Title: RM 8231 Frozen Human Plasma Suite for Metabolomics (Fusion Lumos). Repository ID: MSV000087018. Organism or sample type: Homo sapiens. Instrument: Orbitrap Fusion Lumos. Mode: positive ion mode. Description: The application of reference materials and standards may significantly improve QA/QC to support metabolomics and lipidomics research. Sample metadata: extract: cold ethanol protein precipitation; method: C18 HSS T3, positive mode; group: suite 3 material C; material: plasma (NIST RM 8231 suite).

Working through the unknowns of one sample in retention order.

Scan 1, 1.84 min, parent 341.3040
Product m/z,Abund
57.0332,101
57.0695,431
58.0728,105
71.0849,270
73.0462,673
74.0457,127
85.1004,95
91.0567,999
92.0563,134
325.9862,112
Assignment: Composition C21H41O3+; not identified further. A better scan would help confirm this. Some main peaks are unassigned, so the spectrum may be mixed.

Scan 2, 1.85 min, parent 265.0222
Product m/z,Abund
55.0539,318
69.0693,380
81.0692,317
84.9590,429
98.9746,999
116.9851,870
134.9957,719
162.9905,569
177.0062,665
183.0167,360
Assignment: Probably not a sample metabolite as such: calcium adduct ion, CaC7H13O8+. A better scan would help confirm this. (p = 0.90)

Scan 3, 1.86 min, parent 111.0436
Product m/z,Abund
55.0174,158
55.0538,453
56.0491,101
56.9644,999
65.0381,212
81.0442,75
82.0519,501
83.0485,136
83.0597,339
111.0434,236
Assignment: Neutral losses: CO to 83.0485, CH2O2 to 65.0381. C6H7O2+; most likely C6H6O2 as [M+H]+. No structure assigned. Some main peaks are unassigned, so the spectrum may be mixed.

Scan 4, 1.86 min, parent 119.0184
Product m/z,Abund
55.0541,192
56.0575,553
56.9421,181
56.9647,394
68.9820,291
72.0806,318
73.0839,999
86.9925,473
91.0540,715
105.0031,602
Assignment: Probably not a sample metabolite as such: magnesium adduct ion, MgC2H7O4+. (p = 0.87)

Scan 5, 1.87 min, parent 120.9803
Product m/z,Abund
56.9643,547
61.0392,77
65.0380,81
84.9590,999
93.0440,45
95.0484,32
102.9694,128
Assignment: Probably not a sample metabolite as such: calcium adduct ion, CaCH5O4+. (p = 0.56)

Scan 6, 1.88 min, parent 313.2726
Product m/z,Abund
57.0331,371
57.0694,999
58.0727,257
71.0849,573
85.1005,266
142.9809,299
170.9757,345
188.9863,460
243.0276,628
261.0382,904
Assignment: Composition C19H37O3+; not identified further. Some main peaks are unassigned, so the spectrum may be mixed.

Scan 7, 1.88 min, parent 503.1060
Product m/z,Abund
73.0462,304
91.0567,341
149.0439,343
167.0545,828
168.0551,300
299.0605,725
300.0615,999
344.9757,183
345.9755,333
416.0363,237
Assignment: Reads as siloxane background ion. (p = 0.95)

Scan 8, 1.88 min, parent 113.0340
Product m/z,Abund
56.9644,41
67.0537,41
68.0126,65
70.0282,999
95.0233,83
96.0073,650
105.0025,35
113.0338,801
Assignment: Neutral losses: NH3 to 96.0073, HNCO to 70.0282. [M+H]+ of C4H4N2O2; best candidate, uncertain: Uracil, O=c1cc[nH]c(=O)[nH]1. (p = 0.61).
Structure candidates for C4H4N2O2 [M+H]+, most likely first: Uracil, O=c1cc[nH]c(=O)[nH]1 61% | other 39%
